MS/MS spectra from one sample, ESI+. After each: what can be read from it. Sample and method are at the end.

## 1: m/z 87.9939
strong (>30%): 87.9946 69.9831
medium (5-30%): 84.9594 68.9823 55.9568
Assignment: Reads as inorganic or metal-containing ion. Observed at 1.0 min.

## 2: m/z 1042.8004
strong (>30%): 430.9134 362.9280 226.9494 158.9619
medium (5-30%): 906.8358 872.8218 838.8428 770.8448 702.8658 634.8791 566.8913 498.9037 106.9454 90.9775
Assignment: Probably not a sample metabolite as such: salt cluster ion, C15H13O28F3Na15+. Observed at 1.1 min.

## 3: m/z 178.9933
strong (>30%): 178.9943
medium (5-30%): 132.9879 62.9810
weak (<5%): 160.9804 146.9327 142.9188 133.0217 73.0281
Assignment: Losses from the precursor: CH2O2 to 132.9879. Observed at 1.6 min.

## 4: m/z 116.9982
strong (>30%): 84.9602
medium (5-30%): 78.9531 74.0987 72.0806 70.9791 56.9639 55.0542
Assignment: Ion formula probably C2H6NaO2S+. This ion alone may not settle the call. Some main peaks are unassigned, so the spectrum may be mixed. Observed at 1.8 min.

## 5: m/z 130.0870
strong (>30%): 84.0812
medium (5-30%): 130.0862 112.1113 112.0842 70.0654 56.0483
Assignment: Tentatively Pipecolic acid, O=C(O)C1CCCCN1 (C6H11NO2, [M+H]+). Observed at 1.8 min.
Chance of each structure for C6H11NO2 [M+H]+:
Pipecolic acid, O=C(O)C1CCCCN1: 0.60
something else: 0.40
Peaks:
m/z 70.0654 C4H8N+ (C2H4O2 lost)
m/z 84.0812 C5H10N+ (CH2O2 lost)
m/z 130.0862 C6H12NO2+ precursor

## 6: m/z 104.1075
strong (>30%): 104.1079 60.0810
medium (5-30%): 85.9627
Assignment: Ion formula probably C5H14NO+. A better scan would help confirm this. Observed at 1.8 min.
Peaks:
m/z 60.0810 C3H10N+ (C2H4O lost)
m/z 104.1079 C5H14NO+ precursor

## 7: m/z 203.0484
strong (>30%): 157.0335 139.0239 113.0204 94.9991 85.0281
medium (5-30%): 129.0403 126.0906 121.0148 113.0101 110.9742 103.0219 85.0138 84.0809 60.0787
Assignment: No confident match or formula. Observed at 1.9 min.

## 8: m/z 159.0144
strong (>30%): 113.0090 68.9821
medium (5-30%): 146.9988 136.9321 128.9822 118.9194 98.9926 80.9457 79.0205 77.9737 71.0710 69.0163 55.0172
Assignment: Losses from the precursor: CH2O2 to 113.0090. Observed at 2.0 min.

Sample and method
Species: Mus musculus
Instrument: 6545 Q-TOF LC/MS
Study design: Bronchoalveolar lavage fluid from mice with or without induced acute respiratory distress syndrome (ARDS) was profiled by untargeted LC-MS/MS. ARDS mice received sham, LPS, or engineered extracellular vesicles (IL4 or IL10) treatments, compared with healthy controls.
Extract: chloroform-methanol-water (1:3:1)
Treatment: ARDS, engineered EVs (IL4)
Latitude and longitude as deposited: 40.00 N, 83.02 W
Health: ARDS
Material: bronchoalveolar lavage fluid
Title: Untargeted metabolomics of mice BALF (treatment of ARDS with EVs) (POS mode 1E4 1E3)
Tags: BALF, Mouse, ARDS, lung inflammation, Extracellular vesicles
